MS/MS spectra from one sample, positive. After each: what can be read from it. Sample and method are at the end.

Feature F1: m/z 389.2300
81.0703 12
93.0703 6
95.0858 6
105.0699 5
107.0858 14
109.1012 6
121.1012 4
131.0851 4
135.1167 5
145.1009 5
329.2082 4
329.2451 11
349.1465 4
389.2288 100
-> By mass alone: 109.1012 C8H13+, 107.0858 C8H11+, 105.0699 C8H9+, 95.0858 C7H11+, 93.0703 C7H9+, 81.0703 C6H9+. Retention 349 s.

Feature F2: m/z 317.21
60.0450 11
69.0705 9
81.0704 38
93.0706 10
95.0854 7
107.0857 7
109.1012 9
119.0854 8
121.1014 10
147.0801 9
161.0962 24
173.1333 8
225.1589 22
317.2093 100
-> By mass alone: 173.1333 C13H17+, 119.0854 C9H11+, 109.1012 C8H13+, 107.0857 C8H11+, 95.0854 C7H11+, 93.0706 C7H9+, 81.0704 C6H9+, 69.0705 C5H9+, 60.0450 C2H6NO+. Retention 350 s.

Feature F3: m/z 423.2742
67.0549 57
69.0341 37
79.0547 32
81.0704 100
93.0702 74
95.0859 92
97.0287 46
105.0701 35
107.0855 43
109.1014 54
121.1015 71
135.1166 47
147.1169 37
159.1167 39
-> By mass alone: 159.1167 C12H15+, 109.1014 C8H13+, 107.0855 C8H11+, 105.0701 C8H9+, 97.0287 C5H5O2+, 95.0859 C7H11+, 93.0702 C7H9+, 81.0704 C6H9+, 79.0547 C6H7+, 69.0341 C4H5O+, 67.0549 C5H7+. Retention 350 s.

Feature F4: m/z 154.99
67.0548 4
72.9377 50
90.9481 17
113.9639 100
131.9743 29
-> Reads as inorganic or metal-containing ion. Retention 351 s.

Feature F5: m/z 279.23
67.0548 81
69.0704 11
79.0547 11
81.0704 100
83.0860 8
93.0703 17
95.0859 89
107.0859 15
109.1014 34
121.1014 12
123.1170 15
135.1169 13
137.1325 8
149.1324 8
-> By mass alone: 149.1324 C11H17+, 137.1325 C10H17+, 123.1170 C9H15+, 83.0860 C6H11+, 79.0547 C6H7+, 69.0704 C5H9+, 67.0548 C5H7+. Retention 351 s.

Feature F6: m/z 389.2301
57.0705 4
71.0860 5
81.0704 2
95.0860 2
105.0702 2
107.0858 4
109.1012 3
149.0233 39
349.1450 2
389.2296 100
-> By mass alone: 109.1012 C8H13+, 107.0858 C8H11+, 71.0860 C5H11+, 57.0705 C4H9+. Retention 352 s.

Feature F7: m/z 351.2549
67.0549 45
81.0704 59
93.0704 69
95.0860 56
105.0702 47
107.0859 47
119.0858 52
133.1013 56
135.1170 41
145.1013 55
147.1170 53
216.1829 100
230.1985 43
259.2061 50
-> By mass alone: 119.0858 C9H11+, 107.0859 C8H11+, 105.0702 C8H9+, 95.0860 C7H11+, 93.0704 C7H9+, 81.0704 C6H9+, 67.0549 C5H7+. Retention 353 s.

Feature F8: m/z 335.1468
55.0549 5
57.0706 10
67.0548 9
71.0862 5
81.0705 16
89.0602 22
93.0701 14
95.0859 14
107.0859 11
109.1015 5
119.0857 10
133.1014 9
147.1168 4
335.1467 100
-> By mass alone: 119.0857 C9H11+, 109.1015 C8H13+, 107.0859 C8H11+, 95.0859 C7H11+, 93.0701 C7H9+, 89.0602 C4H9O2+, 81.0705 C6H9+, 71.0862 C5H11+, 67.0548 C5H7+, 55.0549 C4H7+. Retention 353 s.

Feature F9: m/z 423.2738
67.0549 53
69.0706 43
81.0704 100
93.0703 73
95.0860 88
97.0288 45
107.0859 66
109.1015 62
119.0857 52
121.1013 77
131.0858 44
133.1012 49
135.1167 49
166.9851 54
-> By mass alone: 131.0858 C10H11+, 119.0857 C9H11+, 109.1015 C8H13+, 107.0859 C8H11+, 97.0288 C5H5O2+, 95.0860 C7H11+, 93.0703 C7H9+, 81.0704 C6H9+, 69.0706 C5H9+, 67.0549 C5H7+. Retention 354 s.

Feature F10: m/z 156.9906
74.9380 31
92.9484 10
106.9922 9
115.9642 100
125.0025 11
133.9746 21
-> Reads as inorganic or metal-containing ion. This scan alone may not settle the call. Retention 354 s.

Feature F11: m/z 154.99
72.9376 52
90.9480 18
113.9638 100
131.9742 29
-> Reads as inorganic or metal-containing ion. Retention 355 s.

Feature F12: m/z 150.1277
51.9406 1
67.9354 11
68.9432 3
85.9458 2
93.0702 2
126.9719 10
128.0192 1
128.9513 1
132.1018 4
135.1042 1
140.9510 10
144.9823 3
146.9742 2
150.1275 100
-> By mass alone: 93.0702 C7H9+. Retention 355 s.

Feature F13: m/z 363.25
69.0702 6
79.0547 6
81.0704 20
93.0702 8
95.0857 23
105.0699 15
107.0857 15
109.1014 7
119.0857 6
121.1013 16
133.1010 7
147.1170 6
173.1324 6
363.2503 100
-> By mass alone: 119.0857 C9H11+, 109.1014 C8H13+, 107.0857 C8H11+, 105.0699 C8H9+, 95.0857 C7H11+, 93.0702 C7H9+, 81.0704 C6H9+, 79.0547 C6H7+, 69.0702 C5H9+. Retention 355 s.

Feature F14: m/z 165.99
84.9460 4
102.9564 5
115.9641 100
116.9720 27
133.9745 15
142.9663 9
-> Reads as inorganic or metal-containing ion. Retention 356 s.

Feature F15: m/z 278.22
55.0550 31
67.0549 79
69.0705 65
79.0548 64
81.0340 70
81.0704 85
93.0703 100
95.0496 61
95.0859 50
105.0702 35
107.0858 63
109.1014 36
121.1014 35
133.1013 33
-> Best ion formula, uncertain: C18H29O2+. What was isolated is the M+1 isotope of that ion. Retention 358 s.

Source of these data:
Organism or sample type: Euphorbiaceae
Instrument: Q-Exactive Plus
Preparation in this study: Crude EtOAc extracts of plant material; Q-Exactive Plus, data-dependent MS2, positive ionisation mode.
Setting: New Caledonia
Material: plant crude extract
Method: Q-Exactive Plus, ddMS2, positive mode
Extract: ethyl acetate
Title: New Caledonian Euphorbiaceae part1
